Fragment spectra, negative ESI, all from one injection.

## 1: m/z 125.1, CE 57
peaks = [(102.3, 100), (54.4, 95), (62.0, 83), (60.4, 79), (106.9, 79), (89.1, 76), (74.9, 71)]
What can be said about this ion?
Ion formula probably C7H9O2-. Another ion of the same compound would help confirm this. Eluted at 29 s.

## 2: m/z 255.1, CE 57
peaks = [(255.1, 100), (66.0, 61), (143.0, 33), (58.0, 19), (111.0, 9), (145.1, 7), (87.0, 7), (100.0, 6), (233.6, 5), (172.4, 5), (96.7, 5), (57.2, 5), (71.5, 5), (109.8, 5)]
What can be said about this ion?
The ion is C11H19N4OS-. This scan alone may not settle the call. Eluted at 28 s.

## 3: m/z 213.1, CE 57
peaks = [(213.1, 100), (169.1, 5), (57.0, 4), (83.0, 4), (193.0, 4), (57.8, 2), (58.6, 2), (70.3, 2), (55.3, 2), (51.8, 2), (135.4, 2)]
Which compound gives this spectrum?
Ion formula probably C12H21O3-. This scan alone may not settle the call. Eluted at 25 s.

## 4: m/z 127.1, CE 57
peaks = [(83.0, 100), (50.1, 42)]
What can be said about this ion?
Ion formula probably C7H11O2-. Another ion of the same compound would help confirm this. Eluted at 28 s.

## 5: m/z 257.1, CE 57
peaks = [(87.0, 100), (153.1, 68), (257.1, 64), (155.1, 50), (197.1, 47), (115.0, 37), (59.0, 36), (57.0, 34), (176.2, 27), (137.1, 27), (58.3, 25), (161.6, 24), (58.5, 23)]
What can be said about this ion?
The ion is C12H17O6-. This scan alone may not settle the call. The spectrum may be mixed. Eluted at 26 s.

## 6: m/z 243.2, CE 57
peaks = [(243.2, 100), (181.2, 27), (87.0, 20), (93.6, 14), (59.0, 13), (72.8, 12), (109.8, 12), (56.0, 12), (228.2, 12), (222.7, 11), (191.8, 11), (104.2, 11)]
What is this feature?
The ion is C13H23O4-. This scan alone may not settle the call. The spectrum may be mixed. Eluted at 26 s.

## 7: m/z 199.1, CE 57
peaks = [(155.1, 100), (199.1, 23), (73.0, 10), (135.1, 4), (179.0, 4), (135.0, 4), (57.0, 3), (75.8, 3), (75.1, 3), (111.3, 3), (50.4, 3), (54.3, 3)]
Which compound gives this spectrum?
Ion formula probably C10H15O4-. Another ion of the same compound would help confirm this. Eluted at 26 s.

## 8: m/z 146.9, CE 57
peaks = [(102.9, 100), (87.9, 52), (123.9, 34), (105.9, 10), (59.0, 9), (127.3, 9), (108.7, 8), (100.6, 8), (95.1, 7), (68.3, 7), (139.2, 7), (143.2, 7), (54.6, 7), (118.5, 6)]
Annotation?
Likely iron adduct ion: FeC2H3O4-. This scan alone may not settle the call. Estimated probability 0.94. Eluted at 21 s.

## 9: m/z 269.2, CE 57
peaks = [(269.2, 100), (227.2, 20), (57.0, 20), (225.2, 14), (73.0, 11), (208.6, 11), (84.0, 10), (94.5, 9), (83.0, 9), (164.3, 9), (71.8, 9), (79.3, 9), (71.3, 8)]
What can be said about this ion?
Ion formula probably C16H29O3-. This scan alone may not settle the call. The spectrum may be mixed. Eluted at 25 s.

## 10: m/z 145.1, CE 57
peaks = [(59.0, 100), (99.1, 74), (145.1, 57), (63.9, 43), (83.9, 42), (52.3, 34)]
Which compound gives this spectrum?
Ion formula probably C7H13O3-. This scan alone may not settle the call. Eluted at 29 s.

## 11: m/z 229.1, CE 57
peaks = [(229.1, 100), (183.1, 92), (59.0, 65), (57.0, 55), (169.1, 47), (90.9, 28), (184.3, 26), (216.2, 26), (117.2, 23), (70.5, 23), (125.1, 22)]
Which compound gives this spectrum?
The ion is C11H17O5-. This scan alone may not settle the call. The spectrum may be mixed. Eluted at 29 s.

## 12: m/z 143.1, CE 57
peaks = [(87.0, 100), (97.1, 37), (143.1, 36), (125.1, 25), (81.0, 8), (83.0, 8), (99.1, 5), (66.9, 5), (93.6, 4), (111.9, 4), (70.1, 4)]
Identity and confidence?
Ion formula probably C7H11O3-. May be an in-source fragment. Eluted at 32 s.

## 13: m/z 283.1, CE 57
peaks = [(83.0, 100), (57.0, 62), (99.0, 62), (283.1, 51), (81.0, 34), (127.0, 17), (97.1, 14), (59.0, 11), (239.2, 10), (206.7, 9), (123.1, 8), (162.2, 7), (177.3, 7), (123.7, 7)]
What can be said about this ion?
The ion is C14H19O6-. This scan alone may not settle the call. Eluted at 24 s.

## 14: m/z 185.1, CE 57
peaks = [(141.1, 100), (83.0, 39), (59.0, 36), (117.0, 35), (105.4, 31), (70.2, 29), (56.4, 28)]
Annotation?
The ion is C9H13O4-. Another ion of the same compound would help confirm this. Eluted at 28 s.

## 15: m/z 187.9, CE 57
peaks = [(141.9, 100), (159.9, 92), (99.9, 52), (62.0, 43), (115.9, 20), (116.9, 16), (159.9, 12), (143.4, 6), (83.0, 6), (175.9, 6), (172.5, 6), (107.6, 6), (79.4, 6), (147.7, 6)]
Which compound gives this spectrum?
Reads as inorganic or metal-containing ion. This scan alone may not settle the call. Estimated probability 0.78. The spectrum may be mixed. Eluted at 28 s.

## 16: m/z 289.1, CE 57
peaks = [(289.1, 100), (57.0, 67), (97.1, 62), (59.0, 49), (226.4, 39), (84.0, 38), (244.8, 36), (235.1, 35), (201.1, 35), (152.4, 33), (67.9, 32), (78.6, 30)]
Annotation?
Ion formula probably C13H21O7-. This scan alone may not settle the call. Eluted at 28 s.

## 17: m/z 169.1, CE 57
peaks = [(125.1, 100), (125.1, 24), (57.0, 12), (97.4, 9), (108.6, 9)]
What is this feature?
The ion is C8H9O4-. Another ion of the same compound would help confirm this. Eluted at 29 s.

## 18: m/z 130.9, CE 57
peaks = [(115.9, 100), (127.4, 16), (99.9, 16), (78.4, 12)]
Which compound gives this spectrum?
Reads as inorganic or metal-containing ion. This scan alone may not settle the call. Estimated probability 0.78. Eluted at 27 s.

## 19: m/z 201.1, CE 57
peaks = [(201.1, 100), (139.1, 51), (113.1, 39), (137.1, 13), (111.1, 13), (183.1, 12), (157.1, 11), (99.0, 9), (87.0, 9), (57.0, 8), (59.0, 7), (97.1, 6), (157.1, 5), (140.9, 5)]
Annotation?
The ion is C10H17O4-. This scan alone may not settle the call. Eluted at 31 s.

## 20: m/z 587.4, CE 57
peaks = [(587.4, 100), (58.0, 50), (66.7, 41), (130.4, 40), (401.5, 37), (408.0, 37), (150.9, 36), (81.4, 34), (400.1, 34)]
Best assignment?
Ion formula probably C33H55N4OS2-. This scan alone may not settle the call. Eluted at 22 s.

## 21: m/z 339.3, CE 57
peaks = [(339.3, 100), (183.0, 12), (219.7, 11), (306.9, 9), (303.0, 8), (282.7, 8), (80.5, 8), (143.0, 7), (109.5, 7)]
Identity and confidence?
Ion formula probably C21H39O3-. This scan alone may not settle the call. Eluted at 23 s.

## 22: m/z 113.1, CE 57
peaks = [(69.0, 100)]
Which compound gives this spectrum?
Ion formula probably C6H9O2-. Another ion of the same compound would help confirm this. The spectrum may be mixed. Eluted at 30 s.

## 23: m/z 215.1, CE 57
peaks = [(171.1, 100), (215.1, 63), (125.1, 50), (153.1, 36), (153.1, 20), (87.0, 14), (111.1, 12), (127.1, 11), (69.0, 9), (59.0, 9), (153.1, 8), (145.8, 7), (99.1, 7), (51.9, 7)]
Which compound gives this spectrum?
Ion formula probably C11H19O4-. This scan alone may not settle the call. The spectrum may be mixed. Eluted at 31 s.

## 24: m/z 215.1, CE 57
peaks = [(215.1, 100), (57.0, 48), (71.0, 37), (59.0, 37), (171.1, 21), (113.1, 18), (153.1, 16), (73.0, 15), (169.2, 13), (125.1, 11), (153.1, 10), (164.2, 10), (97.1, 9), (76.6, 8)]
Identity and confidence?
Ion formula probably C10H15O5-. Another ion of the same compound would help confirm this. Eluted at 26 s.

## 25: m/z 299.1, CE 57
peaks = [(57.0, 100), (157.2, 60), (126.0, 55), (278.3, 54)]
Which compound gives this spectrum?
Ion formula probably C14H19O7-. This scan alone may not settle the call. The spectrum may be mixed. Eluted at 24 s.

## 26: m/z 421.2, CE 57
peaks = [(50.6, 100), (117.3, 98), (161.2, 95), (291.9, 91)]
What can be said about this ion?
Ion formula probably C22H29O8-. This scan alone may not settle the call. Eluted at 28 s.

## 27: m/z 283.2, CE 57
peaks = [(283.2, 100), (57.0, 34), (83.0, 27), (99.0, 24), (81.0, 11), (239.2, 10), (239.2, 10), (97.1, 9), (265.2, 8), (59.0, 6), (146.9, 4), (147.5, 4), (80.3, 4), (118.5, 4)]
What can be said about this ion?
The ion is C16H27O4-. This scan alone may not settle the call. The spectrum may be mixed. Eluted at 25 s.

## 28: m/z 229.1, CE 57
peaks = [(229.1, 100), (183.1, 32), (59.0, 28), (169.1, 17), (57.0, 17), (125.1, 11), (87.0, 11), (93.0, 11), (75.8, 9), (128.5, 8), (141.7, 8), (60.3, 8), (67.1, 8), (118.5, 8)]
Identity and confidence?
The ion is C12H21O4-. This scan alone may not settle the call. The spectrum may be mixed. Eluted at 29 s.

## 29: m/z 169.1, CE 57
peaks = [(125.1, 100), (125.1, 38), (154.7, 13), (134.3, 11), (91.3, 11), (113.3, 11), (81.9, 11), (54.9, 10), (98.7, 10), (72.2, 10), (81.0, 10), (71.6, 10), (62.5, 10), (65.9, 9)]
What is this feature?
The ion is C9H13O3-. Another ion of the same compound would help confirm this. The spectrum may be mixed. Eluted at 29 s.

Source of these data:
Mass spectrometer: Thermo Q Exactive HF hybrid Orbitrap
Run type: blank
Title: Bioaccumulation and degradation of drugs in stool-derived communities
